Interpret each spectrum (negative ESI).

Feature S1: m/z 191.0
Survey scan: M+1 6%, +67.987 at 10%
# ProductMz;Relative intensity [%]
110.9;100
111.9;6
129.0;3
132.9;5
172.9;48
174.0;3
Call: Best ion formula, uncertain: C6H7O7-. This spectrum alone may not be enough to confirm it. RT = 7.4 min Energy setting: 35.

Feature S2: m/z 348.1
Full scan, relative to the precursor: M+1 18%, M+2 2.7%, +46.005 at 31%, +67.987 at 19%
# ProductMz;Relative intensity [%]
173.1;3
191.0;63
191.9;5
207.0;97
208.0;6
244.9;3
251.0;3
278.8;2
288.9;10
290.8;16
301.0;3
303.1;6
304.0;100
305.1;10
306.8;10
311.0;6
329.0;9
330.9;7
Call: Best ion formula, uncertain: C16H18N3O4S-. This spectrum alone may not be enough to confirm it. RT = 7.8 min Energy setting: 35.

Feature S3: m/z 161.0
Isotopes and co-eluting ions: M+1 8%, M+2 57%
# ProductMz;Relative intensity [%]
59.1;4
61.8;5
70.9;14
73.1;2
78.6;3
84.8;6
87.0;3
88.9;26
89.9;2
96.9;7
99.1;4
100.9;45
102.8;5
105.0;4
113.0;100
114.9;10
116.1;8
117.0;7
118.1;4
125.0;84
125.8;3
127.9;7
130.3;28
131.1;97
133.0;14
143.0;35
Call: Best ion formula, uncertain: C6H3Cl2O-. This spectrum alone may not be enough to confirm it. RT = 10.0 min Energy setting: 35.

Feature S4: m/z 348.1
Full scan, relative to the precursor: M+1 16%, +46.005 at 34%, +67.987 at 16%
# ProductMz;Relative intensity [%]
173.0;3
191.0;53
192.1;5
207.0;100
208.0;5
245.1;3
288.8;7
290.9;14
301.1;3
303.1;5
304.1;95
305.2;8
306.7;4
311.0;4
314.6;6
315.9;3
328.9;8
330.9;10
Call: Best ion formula, uncertain: C16H18N3O4S-. This spectrum alone may not be enough to confirm it. RT = 8.0 min Energy setting: 35.

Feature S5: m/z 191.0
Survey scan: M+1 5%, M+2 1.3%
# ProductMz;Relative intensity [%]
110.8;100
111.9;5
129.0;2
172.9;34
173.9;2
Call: Best ion formula, uncertain: C6H7O7-. This spectrum alone may not be enough to confirm it. RT = 6.9 min Energy setting: 35.

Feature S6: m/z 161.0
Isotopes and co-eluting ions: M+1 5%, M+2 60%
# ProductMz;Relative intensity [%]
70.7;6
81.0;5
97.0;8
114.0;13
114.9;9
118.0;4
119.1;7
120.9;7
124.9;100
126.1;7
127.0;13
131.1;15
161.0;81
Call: Best ion formula, uncertain: C6H3Cl2O-. This spectrum alone may not be enough to confirm it. RT = 4.5 min Energy setting: 35.

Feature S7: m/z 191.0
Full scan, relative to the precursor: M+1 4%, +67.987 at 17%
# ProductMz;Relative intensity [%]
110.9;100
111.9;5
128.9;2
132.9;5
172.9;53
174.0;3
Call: Best ion formula, uncertain: C6H7O7-. This spectrum alone may not be enough to confirm it. RT = 7.4 min Energy setting: 35.

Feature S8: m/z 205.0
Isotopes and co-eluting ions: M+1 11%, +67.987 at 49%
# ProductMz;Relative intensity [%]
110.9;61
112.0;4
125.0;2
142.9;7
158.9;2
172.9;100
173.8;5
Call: Best ion formula, uncertain: C7H9O7-. This spectrum alone may not be enough to confirm it. RT = 9.0 min Energy setting: 35.

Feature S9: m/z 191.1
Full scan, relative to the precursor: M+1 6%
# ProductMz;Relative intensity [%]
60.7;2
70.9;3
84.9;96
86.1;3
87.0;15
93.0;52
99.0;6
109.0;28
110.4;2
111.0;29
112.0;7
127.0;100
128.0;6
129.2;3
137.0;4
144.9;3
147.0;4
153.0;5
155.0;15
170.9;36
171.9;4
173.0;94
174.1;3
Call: Best ion formula, uncertain: C7H11O6-. This spectrum alone may not be enough to confirm it. RT = 6.1 min Energy setting: 35.

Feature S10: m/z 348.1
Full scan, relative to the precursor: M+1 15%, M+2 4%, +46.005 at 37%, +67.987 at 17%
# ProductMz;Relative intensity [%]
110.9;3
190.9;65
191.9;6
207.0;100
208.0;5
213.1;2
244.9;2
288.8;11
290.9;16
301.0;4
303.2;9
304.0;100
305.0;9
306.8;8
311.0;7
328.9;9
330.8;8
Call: Best ion formula, uncertain: C16H18N3O4S-. This spectrum alone may not be enough to confirm it. RT = 7.6 min Energy setting: 35.

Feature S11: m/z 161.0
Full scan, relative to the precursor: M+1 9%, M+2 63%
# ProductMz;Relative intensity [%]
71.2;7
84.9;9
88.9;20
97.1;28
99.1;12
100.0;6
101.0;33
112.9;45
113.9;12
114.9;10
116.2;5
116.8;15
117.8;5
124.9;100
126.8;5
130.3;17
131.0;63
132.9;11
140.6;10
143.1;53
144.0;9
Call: Best ion formula, uncertain: C6H3Cl2O-. This spectrum alone may not be enough to confirm it. RT = 8.9 min Energy setting: 35.

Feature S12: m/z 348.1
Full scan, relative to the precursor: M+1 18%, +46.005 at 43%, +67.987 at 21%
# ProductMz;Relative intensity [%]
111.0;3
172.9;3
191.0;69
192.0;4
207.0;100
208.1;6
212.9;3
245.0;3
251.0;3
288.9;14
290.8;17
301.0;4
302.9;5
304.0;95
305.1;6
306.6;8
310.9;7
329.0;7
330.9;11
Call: Best ion formula, uncertain: C16H18N3O4S-. This spectrum alone may not be enough to confirm it. RT = 7.6 min Energy setting: 35.

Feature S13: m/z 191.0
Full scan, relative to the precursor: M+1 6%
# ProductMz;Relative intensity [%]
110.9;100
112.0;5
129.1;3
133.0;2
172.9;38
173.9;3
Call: Best ion formula, uncertain: C6H7O7-. This spectrum alone may not be enough to confirm it. RT = 7.2 min Energy setting: 35.

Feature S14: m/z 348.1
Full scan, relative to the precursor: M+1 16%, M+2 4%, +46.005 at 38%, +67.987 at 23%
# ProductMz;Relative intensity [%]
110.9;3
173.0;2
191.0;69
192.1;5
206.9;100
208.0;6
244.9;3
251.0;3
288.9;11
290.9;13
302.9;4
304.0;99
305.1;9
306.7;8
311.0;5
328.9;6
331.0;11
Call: Best ion formula, uncertain: C16H18N3O4S-. This spectrum alone may not be enough to confirm it. RT = 7.5 min Energy setting: 35.

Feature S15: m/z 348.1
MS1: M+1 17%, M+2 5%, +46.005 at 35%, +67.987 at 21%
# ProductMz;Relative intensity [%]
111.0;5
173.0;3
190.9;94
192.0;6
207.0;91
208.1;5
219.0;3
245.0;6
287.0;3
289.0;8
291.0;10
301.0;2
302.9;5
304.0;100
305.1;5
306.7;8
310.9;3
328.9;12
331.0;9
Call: Best ion formula, uncertain: C16H18N3O4S-. This spectrum alone may not be enough to confirm it. RT = 7.4 min Energy setting: 35.

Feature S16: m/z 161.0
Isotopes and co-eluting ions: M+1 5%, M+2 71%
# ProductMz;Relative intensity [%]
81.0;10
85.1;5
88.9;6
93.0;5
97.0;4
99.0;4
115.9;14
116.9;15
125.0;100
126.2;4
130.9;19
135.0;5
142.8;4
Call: Best ion formula, uncertain: C6H3Cl2O-. This spectrum alone may not be enough to confirm it. RT = 4.6 min Energy setting: 35.

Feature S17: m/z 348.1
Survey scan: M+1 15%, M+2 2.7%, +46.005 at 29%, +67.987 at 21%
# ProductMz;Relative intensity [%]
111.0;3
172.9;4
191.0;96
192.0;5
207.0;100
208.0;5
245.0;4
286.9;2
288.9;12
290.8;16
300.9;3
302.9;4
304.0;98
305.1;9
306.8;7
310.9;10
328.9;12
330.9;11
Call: Best ion formula, uncertain: C16H18N3O4S-. This spectrum alone may not be enough to confirm it. RT = 7.8 min Energy setting: 35.

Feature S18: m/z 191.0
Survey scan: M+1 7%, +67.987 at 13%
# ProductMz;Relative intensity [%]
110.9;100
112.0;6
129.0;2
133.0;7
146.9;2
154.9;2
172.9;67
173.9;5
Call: Best ion formula, uncertain: C6H7O7-. This spectrum alone may not be enough to confirm it. RT = 7.5 min Energy setting: 35.

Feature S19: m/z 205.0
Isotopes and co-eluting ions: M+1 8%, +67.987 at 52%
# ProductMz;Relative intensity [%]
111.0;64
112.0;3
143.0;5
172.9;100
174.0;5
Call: Best ion formula, uncertain: C7H9O7-. This spectrum alone may not be enough to confirm it. RT = 8.9 min Energy setting: 35.
